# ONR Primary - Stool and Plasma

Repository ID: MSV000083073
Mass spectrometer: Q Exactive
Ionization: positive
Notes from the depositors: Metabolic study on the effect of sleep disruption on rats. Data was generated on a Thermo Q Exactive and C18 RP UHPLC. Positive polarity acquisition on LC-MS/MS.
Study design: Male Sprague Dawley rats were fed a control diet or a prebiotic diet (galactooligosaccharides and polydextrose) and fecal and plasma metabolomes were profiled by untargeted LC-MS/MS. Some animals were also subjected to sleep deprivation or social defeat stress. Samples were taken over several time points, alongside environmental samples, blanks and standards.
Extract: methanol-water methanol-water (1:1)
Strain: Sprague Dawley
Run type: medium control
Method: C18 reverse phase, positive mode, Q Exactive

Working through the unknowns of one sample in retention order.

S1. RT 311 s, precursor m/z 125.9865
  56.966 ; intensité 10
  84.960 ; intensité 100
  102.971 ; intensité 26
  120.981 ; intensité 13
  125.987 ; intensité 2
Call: Likely calcium adduct ion: CaC3H4NO2+. (p = 0.65)

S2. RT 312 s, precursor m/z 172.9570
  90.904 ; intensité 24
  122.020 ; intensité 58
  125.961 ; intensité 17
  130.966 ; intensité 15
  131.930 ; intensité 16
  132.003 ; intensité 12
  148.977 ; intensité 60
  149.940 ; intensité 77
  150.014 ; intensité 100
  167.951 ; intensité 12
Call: Likely inorganic or metal-containing ion. (p = 0.80)

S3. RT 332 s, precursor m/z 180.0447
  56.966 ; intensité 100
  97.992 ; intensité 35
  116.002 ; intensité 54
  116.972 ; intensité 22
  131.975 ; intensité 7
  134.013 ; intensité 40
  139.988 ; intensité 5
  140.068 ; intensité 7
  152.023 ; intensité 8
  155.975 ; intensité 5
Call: Likely calcium adduct ion: CaC6H10N3O+. (p = 0.52)

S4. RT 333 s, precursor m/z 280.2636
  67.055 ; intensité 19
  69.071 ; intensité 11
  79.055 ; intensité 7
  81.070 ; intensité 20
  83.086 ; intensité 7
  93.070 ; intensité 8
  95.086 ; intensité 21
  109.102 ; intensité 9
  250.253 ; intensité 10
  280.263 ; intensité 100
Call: Tentatively the lipid SPB 18:2;O2 (C18H35NO2, [M+H-H2O]+). (p = 0.66).
Peak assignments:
  280.263: C18H34NO+ (precursor)
  250.253: C17H32N+ (loss of CH2O)
  109.102: C8H13+
  95.086: C7H11+
  93.070: C7H9+
  83.086: C6H11+
  81.070: C6H9+
  79.055: C6H7+
  69.071: C5H9+
  67.055: C5H7+

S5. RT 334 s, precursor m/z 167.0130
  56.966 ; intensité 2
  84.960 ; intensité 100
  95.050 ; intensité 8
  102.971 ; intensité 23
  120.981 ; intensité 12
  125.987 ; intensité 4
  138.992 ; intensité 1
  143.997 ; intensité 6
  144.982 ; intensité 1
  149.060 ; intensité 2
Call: Likely inorganic or metal-containing ion. (p = 0.80)

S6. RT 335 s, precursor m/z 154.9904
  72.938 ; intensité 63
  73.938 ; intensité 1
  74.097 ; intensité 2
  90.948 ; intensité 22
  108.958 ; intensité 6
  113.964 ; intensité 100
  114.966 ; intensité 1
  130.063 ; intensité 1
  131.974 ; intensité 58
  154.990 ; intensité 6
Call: Likely inorganic or metal-containing ion. (p = 0.80)

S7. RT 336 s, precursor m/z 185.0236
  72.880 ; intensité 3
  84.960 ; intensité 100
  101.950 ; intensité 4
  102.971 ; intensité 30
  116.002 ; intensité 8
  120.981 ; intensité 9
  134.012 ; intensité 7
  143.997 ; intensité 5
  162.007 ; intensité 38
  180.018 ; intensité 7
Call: Likely calcium adduct ion: CaC5H9N2O3+. (p = 0.93)

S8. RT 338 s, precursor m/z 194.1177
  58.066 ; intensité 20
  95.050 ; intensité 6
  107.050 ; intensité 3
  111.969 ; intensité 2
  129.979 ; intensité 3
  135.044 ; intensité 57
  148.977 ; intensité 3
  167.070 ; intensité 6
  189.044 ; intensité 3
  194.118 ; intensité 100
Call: Likely formula C11H15NO2 ([M+H]+, ion C11H16NO2+). A better scan would help confirm this. (p = 0.86).
Peak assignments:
  194.118: C11H16NO2+ (precursor)
  135.044: C8H7O2+ (loss of C3H9N)
  107.050: C7H7O+ (loss of C4H9NO)
  95.050: C6H7O+ (loss of C5H9NO)
  58.066: C3H8N+

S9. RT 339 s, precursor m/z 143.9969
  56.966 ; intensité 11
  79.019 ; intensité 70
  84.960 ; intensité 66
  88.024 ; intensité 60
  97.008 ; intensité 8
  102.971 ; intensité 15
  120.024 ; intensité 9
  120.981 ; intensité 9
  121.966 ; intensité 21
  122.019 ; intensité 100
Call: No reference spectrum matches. No formula scored well. Low-mass fragments fit 79.019 C5H3O+.

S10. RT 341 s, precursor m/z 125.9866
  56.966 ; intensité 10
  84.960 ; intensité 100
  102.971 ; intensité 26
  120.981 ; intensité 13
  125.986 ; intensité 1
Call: Likely calcium adduct ion: CaC3H4NO2+. (p = 0.65)

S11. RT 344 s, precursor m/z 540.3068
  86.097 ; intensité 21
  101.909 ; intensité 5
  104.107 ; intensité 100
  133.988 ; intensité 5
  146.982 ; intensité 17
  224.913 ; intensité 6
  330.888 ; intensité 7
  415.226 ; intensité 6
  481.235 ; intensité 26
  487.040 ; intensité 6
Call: Likely formula C26H48NO7P ([M+Na]+, ion C26H48NNaO7P+). Class: Glycerophospholipids. (p = 0.95).
Peak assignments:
  481.235: C23H39NaO7P+ (loss of C3H9N)
  415.226: C21H36O6P+
  146.982: C2H5NaO4P+
  104.107: C5H14NO+
  86.097: C5H12N+

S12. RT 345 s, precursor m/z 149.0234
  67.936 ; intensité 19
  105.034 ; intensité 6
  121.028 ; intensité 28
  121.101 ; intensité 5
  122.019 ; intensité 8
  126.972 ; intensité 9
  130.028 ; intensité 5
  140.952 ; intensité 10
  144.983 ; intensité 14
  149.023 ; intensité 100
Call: Composition C8H5O3+; not identified further. A better scan would help confirm this.

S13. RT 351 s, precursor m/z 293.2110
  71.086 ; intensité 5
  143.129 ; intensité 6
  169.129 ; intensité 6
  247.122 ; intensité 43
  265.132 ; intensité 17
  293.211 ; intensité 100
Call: Composition C18H29O3+; not identified further. A better scan would help confirm this.

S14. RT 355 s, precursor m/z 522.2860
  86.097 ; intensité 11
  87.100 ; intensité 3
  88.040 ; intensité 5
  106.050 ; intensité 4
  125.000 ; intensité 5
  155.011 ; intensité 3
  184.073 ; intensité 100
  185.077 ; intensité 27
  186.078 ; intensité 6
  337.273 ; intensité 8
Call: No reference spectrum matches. No formula scored well. Low-mass fragments fit 88.040 C3H6NO2+, 86.097 C5H12N+.

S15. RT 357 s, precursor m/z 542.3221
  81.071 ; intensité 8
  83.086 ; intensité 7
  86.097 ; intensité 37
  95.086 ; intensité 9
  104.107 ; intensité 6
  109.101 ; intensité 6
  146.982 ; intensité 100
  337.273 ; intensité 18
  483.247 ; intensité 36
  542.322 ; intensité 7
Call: Probably LPC 18:2, C26H50NO7P, as [M+Na]+. (p = 0.81).
Peak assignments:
  542.322: C26H50NNaO7P+ (precursor)
  337.273: C21H37O3+
  146.982: C2H5NaO4P+
  109.101: C8H13+
  104.107: C5H14NO+
  95.086: C7H11+
  86.097: C5H12N+
  83.086: C6H11+
  81.071: C6H9+

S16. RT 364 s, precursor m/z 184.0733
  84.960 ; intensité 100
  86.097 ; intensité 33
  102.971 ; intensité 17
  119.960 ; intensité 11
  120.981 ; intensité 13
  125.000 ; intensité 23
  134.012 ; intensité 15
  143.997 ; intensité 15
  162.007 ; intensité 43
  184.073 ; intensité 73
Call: Composition C5H15NO4P+; not identified further. A better scan would help confirm this. Much of the strong signal is not assigned to this ion.

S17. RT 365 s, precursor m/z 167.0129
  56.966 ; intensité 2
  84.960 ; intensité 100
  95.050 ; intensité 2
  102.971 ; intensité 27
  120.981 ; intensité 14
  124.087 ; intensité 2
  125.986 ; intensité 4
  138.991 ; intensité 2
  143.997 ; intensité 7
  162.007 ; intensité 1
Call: Likely inorganic or metal-containing ion. (p = 0.80)

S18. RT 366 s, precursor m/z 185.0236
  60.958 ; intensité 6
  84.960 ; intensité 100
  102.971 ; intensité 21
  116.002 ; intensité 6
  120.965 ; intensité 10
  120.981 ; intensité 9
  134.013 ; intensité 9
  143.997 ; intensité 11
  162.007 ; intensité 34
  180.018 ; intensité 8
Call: Likely calcium adduct ion: CaC5H9N2O3+. (p = 0.93)

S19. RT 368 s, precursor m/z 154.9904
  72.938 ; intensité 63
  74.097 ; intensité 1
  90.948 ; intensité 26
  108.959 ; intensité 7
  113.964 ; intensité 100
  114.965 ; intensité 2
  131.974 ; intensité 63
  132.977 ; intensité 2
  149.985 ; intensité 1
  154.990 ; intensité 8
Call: Likely inorganic or metal-containing ion. (p = 0.80)

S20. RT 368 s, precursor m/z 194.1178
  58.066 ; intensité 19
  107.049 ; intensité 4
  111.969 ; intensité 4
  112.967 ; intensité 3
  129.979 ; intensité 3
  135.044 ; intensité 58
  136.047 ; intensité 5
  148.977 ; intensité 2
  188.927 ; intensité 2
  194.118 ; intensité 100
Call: Tentatively (4-carboxyphenyl)methyl-trimethylazanium, C[N+](C)(C)Cc1ccc(C(=O)O)cc1 (C11H16NO2, [M]+). (p = 0.57).
Structure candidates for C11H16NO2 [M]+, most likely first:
  (4-carboxyphenyl)methyl-trimethylazanium, C[N+](C)(C)Cc1ccc(C(=O)O)cc1 (57%)
  (3-carboxyphenyl)methyl-trimethylazanium, C[N+](C)(C)Cc1cccc(C(=O)O)c1 (6%)
  not listed (37%)
Peak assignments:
  194.118: C11H16NO2+ (precursor)
  135.044: C8H7O2+ (loss of C3H9N)
  107.049: C7H7O+ (loss of C4H9NO)
  58.066: C3H8N+

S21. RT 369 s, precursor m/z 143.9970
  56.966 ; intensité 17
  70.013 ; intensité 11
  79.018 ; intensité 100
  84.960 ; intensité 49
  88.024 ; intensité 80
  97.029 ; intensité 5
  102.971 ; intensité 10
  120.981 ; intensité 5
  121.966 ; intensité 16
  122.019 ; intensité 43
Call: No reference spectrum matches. No formula scored well. Low-mass fragments fit 97.029 C5H5O2+, 79.018 C5H3O+.

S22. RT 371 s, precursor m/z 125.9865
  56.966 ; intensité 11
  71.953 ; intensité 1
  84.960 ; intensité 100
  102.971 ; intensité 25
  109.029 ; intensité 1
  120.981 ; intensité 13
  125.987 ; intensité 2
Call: Likely calcium adduct ion: CaC3H4NO2+. (p = 0.65)

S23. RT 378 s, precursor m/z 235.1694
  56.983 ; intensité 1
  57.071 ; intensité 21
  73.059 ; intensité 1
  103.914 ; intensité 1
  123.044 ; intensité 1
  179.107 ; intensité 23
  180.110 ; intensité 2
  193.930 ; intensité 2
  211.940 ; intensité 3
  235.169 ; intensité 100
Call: Likely 3,5-Ditert-butyl-4-hydroxybenzaldehyde, CC(C)(C)c1cc(C=O)cc(C(C)(C)C)c1O (C15H22O2, [M+H]+). (p = 0.87).
Structure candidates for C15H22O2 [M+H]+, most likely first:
  3,5-Ditert-butyl-4-hydroxybenzaldehyde, CC(C)(C)c1cc(C=O)cc(C(C)(C)C)c1O (87%)
  3,5-Di-tert-butylsalicylaldehyde, CC(C)(C)c1cc(C=O)c(O)c(C(C)(C)C)c1 (6%)
  not listed (7%)
Peak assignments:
  235.169: C15H23O2+ (precursor)
  179.107: C11H15O2+ (*c1cc(C=O)cc(C(C)(C)C)c1O)
  123.044: C7H7O2+
  57.071: C4H9+ (*C(C)(C)C)

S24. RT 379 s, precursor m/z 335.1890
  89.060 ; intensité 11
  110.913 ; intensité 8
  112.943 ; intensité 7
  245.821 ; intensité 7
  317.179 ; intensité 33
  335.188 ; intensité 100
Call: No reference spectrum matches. Candidate ion formulas, none certain: C16H31O5S+ 0.09. Mass differences fit H2O to 317.179. Low-mass fragments fit 89.060 C4H9O2+.

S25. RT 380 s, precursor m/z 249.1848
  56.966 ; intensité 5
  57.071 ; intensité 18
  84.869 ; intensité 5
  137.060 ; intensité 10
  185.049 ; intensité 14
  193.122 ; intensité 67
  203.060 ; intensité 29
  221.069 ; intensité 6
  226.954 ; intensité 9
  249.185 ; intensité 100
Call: Likely 3',5'-Bis(tert-butyl)-4'-hydroxyacetophenone, CC(=O)c1cc(C(C)(C)C)c(O)c(C(C)(C)C)c1 (C16H24O2, [M+H]+). (p = 0.78).
Structure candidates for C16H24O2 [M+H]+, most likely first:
  3',5'-Bis(tert-butyl)-4'-hydroxyacetophenone, CC(=O)c1cc(C(C)(C)C)c(O)c(C(C)(C)C)c1 (78%)
  not listed (22%)
Peak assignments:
  249.185: C16H25O2+ (precursor)
  193.122: C12H17O2+ (*c1cc(C(C)=O)cc(C(C)(C)C)c1O)
  137.060: C8H9O2+
  57.071: C4H9+ (*C(C)(C)C)

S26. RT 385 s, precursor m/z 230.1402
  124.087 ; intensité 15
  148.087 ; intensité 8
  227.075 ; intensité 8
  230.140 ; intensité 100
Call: Best ion formula, uncertain: C12H16N5+. (p = 0.90).
Peak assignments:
  230.140: C12H16N5+ (precursor)
  148.087: C8H10N3+ (loss of C4H6N2)
  124.087: C6H10N3+

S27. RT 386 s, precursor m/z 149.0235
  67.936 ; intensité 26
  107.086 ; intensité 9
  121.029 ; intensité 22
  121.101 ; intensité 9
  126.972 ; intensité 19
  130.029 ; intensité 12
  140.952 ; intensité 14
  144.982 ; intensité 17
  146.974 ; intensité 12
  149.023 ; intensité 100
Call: Best ion formula, uncertain: C8H5O3+. A better scan would help confirm this.

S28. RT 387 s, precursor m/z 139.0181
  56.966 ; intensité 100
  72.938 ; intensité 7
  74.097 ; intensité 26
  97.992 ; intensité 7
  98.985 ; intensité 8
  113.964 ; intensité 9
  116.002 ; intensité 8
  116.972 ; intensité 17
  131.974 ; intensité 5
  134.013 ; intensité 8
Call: Likely inorganic or metal-containing ion. (p = 0.80)

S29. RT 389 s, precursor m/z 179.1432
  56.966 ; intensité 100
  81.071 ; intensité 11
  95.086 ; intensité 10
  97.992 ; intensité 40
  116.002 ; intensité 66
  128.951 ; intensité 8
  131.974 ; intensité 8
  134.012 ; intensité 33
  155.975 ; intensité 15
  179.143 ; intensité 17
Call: Composition C12H19O+; not identified further. A better scan would help confirm this. Much of the strong signal is not assigned to this ion.

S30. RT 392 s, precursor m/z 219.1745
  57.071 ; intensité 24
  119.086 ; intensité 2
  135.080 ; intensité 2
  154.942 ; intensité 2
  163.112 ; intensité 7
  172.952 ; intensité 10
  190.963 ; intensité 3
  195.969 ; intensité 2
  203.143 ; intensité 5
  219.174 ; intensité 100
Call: Likely formula C15H22O ([M+H]+, ion C15H23O+). (p = 0.89).
Structure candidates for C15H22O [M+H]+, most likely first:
  3,5-Di-tert-butylbenzaldehyde, CC(C)(C)c1cc(C=O)cc(C(C)(C)C)c1 (40%)
  not listed (60%)
Peak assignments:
  219.174: C15H23O+ (precursor)
  203.143: C14H19O+ (loss of CH4)
  163.112: C11H15O+ (loss of C4H8)
  135.080: C9H11O+ (loss of C6H12)
  119.086: C9H11+
  57.071: C4H9+
